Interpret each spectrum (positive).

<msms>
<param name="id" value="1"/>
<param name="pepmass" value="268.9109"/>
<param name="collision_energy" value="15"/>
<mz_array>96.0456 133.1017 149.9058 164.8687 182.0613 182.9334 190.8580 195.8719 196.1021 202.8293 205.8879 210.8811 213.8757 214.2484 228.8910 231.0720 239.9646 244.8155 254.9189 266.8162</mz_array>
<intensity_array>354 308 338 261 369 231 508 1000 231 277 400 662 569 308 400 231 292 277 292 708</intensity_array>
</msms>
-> No annotation. Observed at 4 s.

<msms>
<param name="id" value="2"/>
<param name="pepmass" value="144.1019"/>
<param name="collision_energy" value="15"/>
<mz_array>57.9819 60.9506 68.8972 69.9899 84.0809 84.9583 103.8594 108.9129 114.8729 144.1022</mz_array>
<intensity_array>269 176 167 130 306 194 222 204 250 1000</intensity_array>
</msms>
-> Ion formula probably C7H14NO2+. Much of the strong signal is not assigned to this ion. Observed at 7 s.

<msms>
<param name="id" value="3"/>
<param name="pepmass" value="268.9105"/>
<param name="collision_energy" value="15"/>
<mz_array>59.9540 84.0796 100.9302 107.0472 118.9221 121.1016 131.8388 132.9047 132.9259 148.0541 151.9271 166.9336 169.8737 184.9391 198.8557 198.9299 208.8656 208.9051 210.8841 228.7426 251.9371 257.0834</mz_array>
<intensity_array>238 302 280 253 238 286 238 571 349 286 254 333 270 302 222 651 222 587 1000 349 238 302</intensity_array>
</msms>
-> Unknown. Observed at 27 s.

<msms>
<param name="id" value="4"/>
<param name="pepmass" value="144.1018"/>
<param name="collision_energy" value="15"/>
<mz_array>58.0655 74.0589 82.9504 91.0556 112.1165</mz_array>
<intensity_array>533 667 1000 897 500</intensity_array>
<label>"C3H8N+ loss of C4H6O2" "C3H8NO+ loss of C4H6O" "" "C7H7+ loss of 2 H2O + NH3" ""</label>
</msms>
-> Ion formula C7H14NO2+; adduct and structure open. Estimated probability 0.91. Observed at 32 s.

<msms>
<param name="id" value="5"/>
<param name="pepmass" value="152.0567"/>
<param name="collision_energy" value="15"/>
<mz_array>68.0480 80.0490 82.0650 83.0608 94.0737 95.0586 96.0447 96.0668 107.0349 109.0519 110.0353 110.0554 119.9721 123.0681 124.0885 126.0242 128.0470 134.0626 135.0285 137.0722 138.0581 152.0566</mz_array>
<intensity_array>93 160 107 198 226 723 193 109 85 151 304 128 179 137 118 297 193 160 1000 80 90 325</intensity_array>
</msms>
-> Ion formula C5H6N5O+; adduct and structure open. Much of the strong signal is not assigned to this ion. Observed at 47 s.

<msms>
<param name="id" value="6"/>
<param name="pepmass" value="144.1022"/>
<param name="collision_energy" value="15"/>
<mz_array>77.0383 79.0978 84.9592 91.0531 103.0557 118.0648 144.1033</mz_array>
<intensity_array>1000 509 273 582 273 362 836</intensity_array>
<label>"C6H5+ loss of CH9NO2" "" "" "C7H7+ loss of 2 H2O + NH3" "" "" "C7H14NO2+ precursor"</label>
</msms>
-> Ion formula probably C7H14NO2+. Estimated probability 0.74. Observed at 57 s.

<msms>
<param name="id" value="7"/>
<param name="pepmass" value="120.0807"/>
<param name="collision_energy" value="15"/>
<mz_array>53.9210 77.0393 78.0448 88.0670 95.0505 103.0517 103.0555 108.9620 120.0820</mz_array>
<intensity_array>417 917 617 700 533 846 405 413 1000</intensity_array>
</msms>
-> Ion formula C8H10N+; adduct and structure open. Observed at 60 s.

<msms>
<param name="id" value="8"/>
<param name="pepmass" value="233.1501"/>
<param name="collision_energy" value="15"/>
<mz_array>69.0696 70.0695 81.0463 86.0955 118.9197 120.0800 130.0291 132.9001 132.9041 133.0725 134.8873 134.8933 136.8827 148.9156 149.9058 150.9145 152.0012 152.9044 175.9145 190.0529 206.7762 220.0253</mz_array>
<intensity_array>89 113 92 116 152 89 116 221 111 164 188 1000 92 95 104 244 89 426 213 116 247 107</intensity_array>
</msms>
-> Not annotated. Observed at 65 s.

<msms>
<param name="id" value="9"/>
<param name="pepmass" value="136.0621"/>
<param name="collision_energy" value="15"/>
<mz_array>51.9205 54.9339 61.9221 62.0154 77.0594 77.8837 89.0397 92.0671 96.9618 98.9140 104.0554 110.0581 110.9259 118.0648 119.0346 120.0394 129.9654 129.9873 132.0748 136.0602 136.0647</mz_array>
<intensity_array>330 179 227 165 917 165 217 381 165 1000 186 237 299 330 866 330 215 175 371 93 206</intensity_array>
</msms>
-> Ion formula C5H6N5+; adduct and structure open. Possibly formed in the source. Much of the strong signal is not assigned to this ion. Observed at 75 s.

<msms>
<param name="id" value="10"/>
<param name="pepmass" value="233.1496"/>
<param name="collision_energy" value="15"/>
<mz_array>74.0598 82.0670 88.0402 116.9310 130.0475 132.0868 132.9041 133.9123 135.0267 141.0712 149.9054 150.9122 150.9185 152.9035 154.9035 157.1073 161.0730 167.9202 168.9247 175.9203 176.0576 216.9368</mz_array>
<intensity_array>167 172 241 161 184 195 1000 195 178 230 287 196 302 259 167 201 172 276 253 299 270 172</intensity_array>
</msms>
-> Unknown. Observed at 76 s.

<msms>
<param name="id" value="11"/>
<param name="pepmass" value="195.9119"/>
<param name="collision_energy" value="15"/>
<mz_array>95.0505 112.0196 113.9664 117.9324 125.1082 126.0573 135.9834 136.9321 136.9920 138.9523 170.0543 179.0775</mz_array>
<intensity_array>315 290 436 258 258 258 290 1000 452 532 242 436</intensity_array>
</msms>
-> Unassigned. Observed at 77 s.

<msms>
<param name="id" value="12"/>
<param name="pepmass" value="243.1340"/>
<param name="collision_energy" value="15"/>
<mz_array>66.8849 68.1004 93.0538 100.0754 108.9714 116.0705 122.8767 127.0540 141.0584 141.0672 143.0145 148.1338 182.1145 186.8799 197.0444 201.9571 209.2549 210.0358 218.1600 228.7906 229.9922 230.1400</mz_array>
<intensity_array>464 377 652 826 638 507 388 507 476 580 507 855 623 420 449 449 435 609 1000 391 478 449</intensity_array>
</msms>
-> Not annotated. Observed at 88 s.

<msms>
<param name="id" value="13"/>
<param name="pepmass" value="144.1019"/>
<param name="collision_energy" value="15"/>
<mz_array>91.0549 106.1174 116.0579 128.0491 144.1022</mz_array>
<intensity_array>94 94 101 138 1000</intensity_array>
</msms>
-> Ion formula probably C7H14NO2+. Observed at 89 s.

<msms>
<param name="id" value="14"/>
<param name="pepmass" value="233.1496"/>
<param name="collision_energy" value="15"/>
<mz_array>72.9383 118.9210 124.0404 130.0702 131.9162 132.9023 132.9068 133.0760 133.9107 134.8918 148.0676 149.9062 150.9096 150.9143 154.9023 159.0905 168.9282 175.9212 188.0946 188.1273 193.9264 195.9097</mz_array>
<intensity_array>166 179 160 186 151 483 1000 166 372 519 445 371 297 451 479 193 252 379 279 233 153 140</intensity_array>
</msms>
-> Mass differences fit CH3NO to 188.1273. Observed at 92 s.

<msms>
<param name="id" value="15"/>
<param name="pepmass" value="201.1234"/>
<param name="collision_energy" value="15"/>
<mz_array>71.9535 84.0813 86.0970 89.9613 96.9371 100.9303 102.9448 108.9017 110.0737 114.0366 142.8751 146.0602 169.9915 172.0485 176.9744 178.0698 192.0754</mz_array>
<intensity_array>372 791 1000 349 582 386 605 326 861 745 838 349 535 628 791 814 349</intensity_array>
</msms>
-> Ion formula probably C9H17N2O3+. Another ion of the same compound would help confirm this. Much of the strong signal is not assigned to this ion. Observed at 98 s.

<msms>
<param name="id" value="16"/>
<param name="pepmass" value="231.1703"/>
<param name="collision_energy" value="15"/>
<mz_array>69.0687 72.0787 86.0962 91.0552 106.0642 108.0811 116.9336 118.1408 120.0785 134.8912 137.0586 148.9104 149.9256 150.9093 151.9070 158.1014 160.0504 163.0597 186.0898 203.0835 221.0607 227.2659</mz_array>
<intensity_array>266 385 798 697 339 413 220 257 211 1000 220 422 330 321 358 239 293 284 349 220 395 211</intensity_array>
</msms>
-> Unknown. Observed at 102 s.

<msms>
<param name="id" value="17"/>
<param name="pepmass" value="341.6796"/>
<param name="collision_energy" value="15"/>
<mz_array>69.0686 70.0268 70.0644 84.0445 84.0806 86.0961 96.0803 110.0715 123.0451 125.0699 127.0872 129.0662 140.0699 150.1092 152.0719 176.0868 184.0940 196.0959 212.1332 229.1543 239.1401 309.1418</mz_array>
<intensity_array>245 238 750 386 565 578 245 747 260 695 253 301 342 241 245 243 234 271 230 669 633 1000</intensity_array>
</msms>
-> Unknown. Observed at 119 s.

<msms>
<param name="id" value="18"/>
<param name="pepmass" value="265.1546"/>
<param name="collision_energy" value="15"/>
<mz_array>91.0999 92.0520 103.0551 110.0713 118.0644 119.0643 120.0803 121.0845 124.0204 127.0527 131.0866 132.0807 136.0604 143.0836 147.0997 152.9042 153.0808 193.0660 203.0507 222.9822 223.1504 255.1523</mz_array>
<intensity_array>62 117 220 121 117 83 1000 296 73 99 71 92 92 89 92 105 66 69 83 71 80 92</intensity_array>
<label>"" "" "C8H7+ loss of C6H14N2O3" "" "C8H8N+ loss of C6H13NO3" "" "C8H10N+ loss of C6H11NO3" "" "" "" "C10H11+ loss of C4H10N2O3" "C9H10N+ loss of C5H11NO3" "" "" "" "" "" "" "" "" "" ""</label>
</msms>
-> Ion formula probably C14H21N2O3+. Estimated probability 0.81. Observed at 131 s.
Possible structures for C14H20N2O3 [M+H]+ (probability): Phenylalanylvaline, CC(C)C(NC(=O)C(N)Cc1ccccc1)C(=O)O 15%; none of these 85%

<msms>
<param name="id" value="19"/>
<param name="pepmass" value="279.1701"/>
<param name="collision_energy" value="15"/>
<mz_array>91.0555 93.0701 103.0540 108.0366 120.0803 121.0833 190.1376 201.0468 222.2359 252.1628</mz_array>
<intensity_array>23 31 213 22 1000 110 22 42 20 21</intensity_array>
<label>"" "" "C8H7+ loss of C7H16N2O3" "" "C8H10N+ loss of C7H13NO3" "" "" "" "" ""</label>
</msms>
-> Ion formula probably C15H23N2O3+. This spectrum alone may not be enough to confirm it. Estimated probability 0.78. Observed at 155 s.

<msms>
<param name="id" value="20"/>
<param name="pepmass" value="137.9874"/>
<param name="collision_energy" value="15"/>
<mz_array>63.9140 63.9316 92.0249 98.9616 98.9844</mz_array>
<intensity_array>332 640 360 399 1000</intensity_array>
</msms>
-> Reads as inorganic or metal-containing ion. This scan alone may not settle the call. Estimated probability 0.78. Observed at 313 s.

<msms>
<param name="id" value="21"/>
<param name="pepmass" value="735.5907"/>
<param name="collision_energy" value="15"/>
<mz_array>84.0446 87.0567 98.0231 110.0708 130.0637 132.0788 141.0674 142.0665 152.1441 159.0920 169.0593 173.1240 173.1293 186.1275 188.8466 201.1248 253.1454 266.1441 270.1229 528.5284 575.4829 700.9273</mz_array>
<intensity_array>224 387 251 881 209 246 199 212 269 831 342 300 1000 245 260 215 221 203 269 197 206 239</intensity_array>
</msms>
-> Reads as multiply charged ion. Another ion of the same compound would help confirm this. Estimated probability 0.90. The spectrum may be mixed. Observed at 324 s.

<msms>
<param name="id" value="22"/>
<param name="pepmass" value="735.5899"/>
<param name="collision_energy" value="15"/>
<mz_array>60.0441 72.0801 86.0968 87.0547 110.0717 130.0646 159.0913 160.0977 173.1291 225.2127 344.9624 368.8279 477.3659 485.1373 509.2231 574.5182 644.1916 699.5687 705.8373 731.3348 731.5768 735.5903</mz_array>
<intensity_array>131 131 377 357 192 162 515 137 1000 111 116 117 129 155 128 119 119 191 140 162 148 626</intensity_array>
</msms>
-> Reads as multiply charged ion. Another ion of the same compound would help confirm this. Estimated probability 0.90. The spectrum may be mixed. Observed at 333 s.

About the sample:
Acquired on: Waters SYNAPT G2-S
